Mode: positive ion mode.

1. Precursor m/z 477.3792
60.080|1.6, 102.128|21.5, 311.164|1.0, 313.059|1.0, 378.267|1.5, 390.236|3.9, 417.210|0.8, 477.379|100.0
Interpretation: Fragments with one fitting formula: 102.128 C6H16N+, 60.080 C3H10N+. It comes off at 1.0 min.

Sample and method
Source: Mus musculus
Sample metadata: enos background: +/+; health: diabetic; genotype: db/db; material: retina
Data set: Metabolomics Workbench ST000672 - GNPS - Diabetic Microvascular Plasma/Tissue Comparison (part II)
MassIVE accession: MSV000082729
